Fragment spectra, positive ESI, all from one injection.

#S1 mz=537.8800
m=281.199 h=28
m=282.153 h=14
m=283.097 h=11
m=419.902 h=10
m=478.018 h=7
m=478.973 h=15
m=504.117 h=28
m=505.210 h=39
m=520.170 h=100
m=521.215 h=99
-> Likely inorganic or metal-containing ion. A better scan would help confirm this. Estimated probability 0.78. tR 5223 s.

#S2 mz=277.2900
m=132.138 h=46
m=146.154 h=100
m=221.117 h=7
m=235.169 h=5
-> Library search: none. No formula scored well. tR 5237 s.

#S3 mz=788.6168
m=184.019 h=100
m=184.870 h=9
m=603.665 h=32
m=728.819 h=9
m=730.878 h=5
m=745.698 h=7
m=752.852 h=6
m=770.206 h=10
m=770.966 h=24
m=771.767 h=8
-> Tentative composition C44H87NO8P+. A better scan would help confirm this. tR 5251 s.

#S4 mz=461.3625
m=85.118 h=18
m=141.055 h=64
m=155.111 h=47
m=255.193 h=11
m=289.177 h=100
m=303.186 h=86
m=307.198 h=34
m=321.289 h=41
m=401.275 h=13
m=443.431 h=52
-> Tentative composition C29H49O4+. Some main peaks are unassigned, so the spectrum may be mixed. tR 5232 s.

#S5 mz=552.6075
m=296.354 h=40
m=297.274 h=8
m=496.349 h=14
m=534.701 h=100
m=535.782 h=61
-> Tentative composition C37H78NO+. tR 5222 s.

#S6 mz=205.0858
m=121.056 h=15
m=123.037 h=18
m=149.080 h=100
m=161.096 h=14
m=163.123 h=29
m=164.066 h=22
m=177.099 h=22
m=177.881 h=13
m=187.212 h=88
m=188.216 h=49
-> Tentative composition C12H13O3+. A better scan would help confirm this. Some main peaks are unassigned, so the spectrum may be mixed. tR 5247 s.

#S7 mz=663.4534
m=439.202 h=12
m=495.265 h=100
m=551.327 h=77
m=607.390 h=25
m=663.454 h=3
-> Likely Tris(2,4-di-tert-butylphenyl)phosphate, CC(C)(C)c1ccc(OP(=O)(Oc2ccc(C(C)(C)C)cc2C(C)(C)C)Oc2ccc(C(C)(C)C)cc2C(C)(C)C)c(C(C)(C)C)c1 or a close isomer (C42H63O4P, [M+H]+). Estimated probability 0.75. tR 5245 s.
Candidates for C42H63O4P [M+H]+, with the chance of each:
- Tris(2,4-di-tert-butylphenyl)phosphate, CC(C)(C)c1ccc(OP(=O)(Oc2ccc(C(C)(C)C)cc2C(C)(C)C)Oc2ccc(C(C)(C)C)cc2C(C)(C)C)c(C(C)(C)C)c1: 0.49
- tris(3,5-ditert-butylphenyl) phosphate, CC(C)(C)c1cc(OP(=O)(Oc2cc(C(C)(C)C)cc(C(C)(C)C)c2)Oc2cc(C(C)(C)C)cc(C(C)(C)C)c2)cc(C(C)(C)C)c1: 0.04
- not listed: 0.47

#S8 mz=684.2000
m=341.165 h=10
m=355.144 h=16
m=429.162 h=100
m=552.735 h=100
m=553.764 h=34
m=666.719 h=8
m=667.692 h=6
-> Likely siloxane background ion. A better scan would help confirm this. Estimated probability 0.93. tR 5217 s.

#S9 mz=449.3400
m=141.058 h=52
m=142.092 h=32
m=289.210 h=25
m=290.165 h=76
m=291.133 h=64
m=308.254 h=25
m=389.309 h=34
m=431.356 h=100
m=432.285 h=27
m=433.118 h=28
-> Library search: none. No formula scored well. tR 5216 s.

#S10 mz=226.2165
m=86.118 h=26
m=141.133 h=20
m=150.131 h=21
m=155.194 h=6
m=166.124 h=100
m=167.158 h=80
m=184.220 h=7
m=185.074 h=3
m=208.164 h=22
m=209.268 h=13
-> Tentative composition C14H28NO+. A better scan would help confirm this. Some main peaks are unassigned, so the spectrum may be mixed. tR 5219 s.

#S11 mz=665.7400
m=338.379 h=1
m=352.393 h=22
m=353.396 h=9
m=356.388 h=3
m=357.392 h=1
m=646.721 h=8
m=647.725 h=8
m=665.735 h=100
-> Likely inorganic or metal-containing ion. A better scan would help confirm this. Estimated probability 0.60. tR 5249 s.

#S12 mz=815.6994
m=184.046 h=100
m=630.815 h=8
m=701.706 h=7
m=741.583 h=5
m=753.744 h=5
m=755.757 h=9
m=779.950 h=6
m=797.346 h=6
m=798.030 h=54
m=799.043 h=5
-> Tentative composition C47H96N2O6P+. tR 5240 s.

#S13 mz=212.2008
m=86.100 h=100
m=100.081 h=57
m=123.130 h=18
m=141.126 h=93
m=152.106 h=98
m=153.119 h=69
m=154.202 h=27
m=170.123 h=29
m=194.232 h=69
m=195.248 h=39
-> Tentative composition C13H26NO+. Some main peaks are unassigned, so the spectrum may be mixed. tR 5231 s.

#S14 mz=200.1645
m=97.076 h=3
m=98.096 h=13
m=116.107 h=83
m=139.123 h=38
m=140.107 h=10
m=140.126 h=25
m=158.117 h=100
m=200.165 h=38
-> Likely formula C11H21NO2 ([M+H]+, ion C11H22NO2+). Estimated probability 0.74. tR 5220 s.

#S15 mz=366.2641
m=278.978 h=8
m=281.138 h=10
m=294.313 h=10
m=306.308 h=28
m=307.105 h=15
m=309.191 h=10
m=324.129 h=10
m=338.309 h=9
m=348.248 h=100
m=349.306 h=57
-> Tentative composition C21H36NO4+. Some main peaks are unassigned, so the spectrum may be mixed. tR 5226 s.

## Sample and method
Organism or sample type: Homo sapiens
Mass spectrometer: LTQ Orbitrap Velos
Preparation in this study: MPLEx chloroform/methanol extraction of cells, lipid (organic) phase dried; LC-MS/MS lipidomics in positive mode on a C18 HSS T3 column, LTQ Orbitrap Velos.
Time: 36 h
Material: primary lung fibroblasts
Treatment: mock infection (control)
Method: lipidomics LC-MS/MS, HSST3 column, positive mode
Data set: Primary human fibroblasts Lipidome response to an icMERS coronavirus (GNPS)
